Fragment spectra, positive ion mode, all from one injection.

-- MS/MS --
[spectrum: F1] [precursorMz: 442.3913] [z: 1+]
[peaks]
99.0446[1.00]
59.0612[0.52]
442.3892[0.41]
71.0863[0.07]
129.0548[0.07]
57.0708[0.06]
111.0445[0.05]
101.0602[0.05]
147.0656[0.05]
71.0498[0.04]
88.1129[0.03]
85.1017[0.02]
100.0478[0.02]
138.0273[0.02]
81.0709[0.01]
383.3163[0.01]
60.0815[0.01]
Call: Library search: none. Formula: undetermined. Small ions: 71.0863 C5H11+, 59.0612 C2H7N2+, 57.0708 C4H9+. Retention 310 s.

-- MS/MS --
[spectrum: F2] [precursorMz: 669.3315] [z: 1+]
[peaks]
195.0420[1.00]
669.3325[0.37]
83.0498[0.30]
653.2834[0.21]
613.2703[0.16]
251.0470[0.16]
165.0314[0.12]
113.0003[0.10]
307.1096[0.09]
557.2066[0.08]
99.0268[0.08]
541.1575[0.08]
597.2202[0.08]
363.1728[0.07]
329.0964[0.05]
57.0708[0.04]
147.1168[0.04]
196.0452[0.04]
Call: Best ion formula, uncertain: C34H55O9P2+. A better scan would help confirm this. Retention 311 s.
Chance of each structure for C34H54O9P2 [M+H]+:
  COP(=O)(OCC1(CO)COP(=O)(Oc2ccc(C(C)(C)C)cc2C(C)(C)C)OC1)Oc1ccc(C(C)(C)C)cc1C(C)(C)C (in silico) (12%)
  something else (88%)
Peak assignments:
  57.0708 C4H9+
  83.0498 C5H7O+
  113.0003 CH6O4P+
  165.0314 C5H10O4P+
  195.0420 C6H12O5P+
  557.2066 C26H39O9P2+
  613.2703 C30H47O9P2+
  669.3325 C34H55O9P2+ (precursor)

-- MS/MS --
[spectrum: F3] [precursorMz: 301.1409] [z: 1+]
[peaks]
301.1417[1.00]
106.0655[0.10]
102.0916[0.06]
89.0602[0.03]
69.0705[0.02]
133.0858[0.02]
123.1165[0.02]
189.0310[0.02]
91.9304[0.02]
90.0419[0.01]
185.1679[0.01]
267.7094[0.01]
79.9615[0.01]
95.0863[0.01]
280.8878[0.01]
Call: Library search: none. Formula: undetermined. Small ions: 106.0655 C7H8N+, 95.0863 C7H11+, 89.0602 C4H9O2+, 69.0705 C5H9+. Possible markers: 89.0602 (polyethylene glycol unit). Retention 311 s.

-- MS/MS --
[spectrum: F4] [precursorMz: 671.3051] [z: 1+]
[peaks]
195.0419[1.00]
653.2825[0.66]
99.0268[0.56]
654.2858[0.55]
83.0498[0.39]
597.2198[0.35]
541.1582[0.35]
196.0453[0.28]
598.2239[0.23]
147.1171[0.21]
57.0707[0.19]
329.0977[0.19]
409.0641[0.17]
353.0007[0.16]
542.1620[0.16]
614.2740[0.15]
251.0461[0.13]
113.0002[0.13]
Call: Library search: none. Formula: undetermined. Small ions: 147.1171 C11H15+, 57.0707 C4H9+. Retention 311 s.

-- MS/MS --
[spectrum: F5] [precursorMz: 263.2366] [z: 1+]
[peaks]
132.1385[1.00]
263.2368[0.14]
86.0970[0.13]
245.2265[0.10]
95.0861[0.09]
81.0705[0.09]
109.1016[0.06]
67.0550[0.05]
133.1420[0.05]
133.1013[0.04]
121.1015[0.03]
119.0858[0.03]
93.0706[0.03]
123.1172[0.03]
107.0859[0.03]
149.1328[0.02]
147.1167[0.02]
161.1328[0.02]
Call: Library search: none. Formula: undetermined. Mass differences fit H2O to 245.2265. Small ions: 109.1016 C8H13+, 95.0861 C7H11+, 81.0705 C6H9+, 67.0550 C5H7+. Retention 312 s.

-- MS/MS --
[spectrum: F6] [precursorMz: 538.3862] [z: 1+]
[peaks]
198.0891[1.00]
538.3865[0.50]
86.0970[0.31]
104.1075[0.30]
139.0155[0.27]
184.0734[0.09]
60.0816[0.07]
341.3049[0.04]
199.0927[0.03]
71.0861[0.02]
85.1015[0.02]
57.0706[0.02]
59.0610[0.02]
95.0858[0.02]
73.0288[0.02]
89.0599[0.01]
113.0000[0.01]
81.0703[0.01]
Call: Ion C27H57NO7P+, likely [M+H]+ of C27H56NO7P; structure open. Class: Glycerophospholipids. Retention 312 s.
Chance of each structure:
  CCCCCCCCCCCCCCCCOCC(COP(=O)(OC)OCC[N+](C)(C)C)OC(C)=O as [M]+ (12%)
  CCCCCCCCCCCCCCCCCC(=O)OCC(O)COP(=O)([O-])OCCC[N+](C)(C)C as [M+H]+ (5%)
  CCCCCCCCCCCCCCCCCC(=O)OCC(COP(=O)(O)OCC[N+](C)(C)C)OC as [M+H]+ (3%)
  something else (80%)
Peak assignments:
  60.0816 C3H10N+
  86.0970 C5H12N+
  104.1075 C5H14NO+
  139.0155 C3H8O4P+
  198.0891 C6H17NO4P+
  341.3049 C21H41O3+
  538.3865 C27H57NO7P+ (precursor)

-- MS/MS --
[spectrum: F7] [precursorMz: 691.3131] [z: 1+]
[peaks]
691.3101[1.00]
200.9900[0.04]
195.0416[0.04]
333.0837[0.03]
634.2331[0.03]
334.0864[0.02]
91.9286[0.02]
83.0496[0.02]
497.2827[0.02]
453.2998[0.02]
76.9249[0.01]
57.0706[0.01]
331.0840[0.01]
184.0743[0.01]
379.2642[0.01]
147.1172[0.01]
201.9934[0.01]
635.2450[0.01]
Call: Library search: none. Formula: undetermined. Small ions: 147.1172 C11H15+, 57.0706 C4H9+. Retention 312 s.

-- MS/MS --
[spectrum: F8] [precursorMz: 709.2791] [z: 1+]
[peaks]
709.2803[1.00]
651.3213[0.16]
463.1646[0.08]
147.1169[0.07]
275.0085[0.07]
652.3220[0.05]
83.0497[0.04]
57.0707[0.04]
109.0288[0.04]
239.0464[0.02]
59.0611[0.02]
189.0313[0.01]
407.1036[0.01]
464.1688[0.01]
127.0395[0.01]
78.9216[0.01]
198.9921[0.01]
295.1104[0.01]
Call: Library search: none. Formula: undetermined. Small ions: 59.0611 C2H7N2+, 57.0707 C4H9+. Retention 313 s.

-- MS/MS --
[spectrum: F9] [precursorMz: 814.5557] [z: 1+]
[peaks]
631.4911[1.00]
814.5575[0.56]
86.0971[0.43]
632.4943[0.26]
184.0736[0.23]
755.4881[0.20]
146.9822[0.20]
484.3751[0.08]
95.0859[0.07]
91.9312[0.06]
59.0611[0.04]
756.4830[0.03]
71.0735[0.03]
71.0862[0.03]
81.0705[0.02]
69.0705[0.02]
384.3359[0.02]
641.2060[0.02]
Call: Likely the lipid PC 34:1;O2 (C42H82NO10P, [M+Na]+). Retention 313 s.
Peak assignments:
  86.0971 C5H12N+
  95.0859 C7H11+
  146.9822 C2H5NaO4P+
  755.4881 C39H73NaO10P+
  814.5575 C42H82NNaO10P+ (precursor)

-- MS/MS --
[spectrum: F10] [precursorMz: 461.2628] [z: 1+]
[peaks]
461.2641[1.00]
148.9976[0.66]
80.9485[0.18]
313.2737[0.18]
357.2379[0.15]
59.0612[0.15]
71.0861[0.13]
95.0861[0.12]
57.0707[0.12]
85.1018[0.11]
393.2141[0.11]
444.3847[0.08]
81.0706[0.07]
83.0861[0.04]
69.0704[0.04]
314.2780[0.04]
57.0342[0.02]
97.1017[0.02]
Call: Ion C21H43NaO7P+, likely [M+Na]+ of C21H43O7P; structure open. Retention 313 s.
Chance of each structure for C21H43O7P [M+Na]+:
  CCCCCCCCCCCCCCCC(=O)OCC(O)COP(=O)(OC)OC (30%)
  CCCCCCCCCCCCCCCC(=O)OCC(O)COP(=O)(O)OCC (10%)
  something else (60%)
Peak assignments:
  57.0707 C4H9+
  69.0704 C5H9+
  71.0861 C5H11+
  81.0706 C6H9+
  83.0861 C6H11+
  85.1018 C6H13+
  95.0861 C7H11+
  148.9976 C2H7NaO4P+
  313.2737 C19H37O3+
  461.2641 C21H43NaO7P+ (precursor)

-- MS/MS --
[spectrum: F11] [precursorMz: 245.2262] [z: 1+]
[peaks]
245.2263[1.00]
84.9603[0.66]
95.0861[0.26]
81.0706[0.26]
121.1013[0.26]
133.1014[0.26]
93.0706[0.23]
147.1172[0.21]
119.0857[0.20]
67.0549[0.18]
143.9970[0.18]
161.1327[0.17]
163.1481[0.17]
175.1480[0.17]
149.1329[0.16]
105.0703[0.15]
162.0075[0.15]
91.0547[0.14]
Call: The ion is C18H29+. Retention 314 s.
Peak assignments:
  67.0549 C5H7+
  81.0706 C6H9+
  91.0547 C7H7+
  93.0706 C7H9+
  95.0861 C7H11+
  105.0703 C8H9+
  119.0857 C9H11+
  121.1013 C9H13+
  133.1014 C10H13+
  147.1172 C11H15+
  149.1329 C11H17+
  161.1327 C12H17+
  163.1481 C12H19+
  175.1480 C13H19+
  245.2263 C18H29+ (precursor)

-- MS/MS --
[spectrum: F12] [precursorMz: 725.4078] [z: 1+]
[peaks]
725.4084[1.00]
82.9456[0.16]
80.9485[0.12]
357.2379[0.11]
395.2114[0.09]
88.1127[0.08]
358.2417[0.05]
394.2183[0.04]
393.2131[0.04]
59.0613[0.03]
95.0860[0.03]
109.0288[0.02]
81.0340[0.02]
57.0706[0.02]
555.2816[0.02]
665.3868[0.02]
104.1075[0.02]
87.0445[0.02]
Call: Best ion formula, uncertain: C36H62NaO13+. This ion alone may not settle the call. Retention 314 s.

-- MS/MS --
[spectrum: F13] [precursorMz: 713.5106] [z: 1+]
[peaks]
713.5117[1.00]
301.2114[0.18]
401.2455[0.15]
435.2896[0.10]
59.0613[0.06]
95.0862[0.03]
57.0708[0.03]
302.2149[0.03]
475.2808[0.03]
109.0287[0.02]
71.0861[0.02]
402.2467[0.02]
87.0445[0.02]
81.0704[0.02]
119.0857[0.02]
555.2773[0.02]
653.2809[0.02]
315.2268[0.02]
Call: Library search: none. Formula: undetermined. Small ions: 119.0857 C9H11+, 95.0862 C7H11+, 87.0445 C4H7O2+, 81.0704 C6H9+, 71.0861 C5H11+, 59.0613 C2H7N2+, 57.0708 C4H9+. Retention 314 s.

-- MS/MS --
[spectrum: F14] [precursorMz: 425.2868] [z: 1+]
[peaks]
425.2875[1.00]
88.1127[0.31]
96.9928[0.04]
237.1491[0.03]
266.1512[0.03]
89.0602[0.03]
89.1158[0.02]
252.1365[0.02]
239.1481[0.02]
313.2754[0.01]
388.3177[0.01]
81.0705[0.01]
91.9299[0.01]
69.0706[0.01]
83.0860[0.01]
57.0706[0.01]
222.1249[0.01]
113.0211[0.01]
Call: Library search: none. Formula: undetermined. Small ions: 89.0602 C4H9O2+, 88.1127 C5H14N+. Retention 314 s.

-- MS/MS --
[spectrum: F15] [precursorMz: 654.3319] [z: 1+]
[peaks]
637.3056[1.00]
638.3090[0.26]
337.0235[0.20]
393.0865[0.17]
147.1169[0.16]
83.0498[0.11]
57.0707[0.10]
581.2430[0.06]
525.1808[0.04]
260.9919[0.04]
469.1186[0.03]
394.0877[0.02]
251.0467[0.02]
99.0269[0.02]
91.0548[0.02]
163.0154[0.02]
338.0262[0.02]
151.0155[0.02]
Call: Tentatively CC(C)(C)c1ccc(OP2(=O)OCC3(CO2)COP(=O)(Oc2ccc(C(C)(C)C)cc2C(C)(C)C)OC3)c(C(C)(C)C)c1 (C33H50O8P2, [M+NH4]+). Retention 315 s.
Chance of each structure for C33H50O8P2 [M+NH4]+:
  CC(C)(C)c1ccc(OP2(=O)OCC3(CO2)COP(=O)(Oc2ccc(C(C)(C)C)cc2C(C)(C)C)OC3)c(C(C)(C)C)c1 (62%)
  something else (38%)
Peak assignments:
  57.0707 C4H9+
  83.0498 C5H7O+
  147.1169 C11H15+
  393.0865 C15H23O8P2+
  525.1808 C25H35O8P2+
  581.2430 C29H43O8P2+
  637.3056 C33H51O8P2+

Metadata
Organism: Homo sapiens
Acquired on: Q-Exactive
Preparation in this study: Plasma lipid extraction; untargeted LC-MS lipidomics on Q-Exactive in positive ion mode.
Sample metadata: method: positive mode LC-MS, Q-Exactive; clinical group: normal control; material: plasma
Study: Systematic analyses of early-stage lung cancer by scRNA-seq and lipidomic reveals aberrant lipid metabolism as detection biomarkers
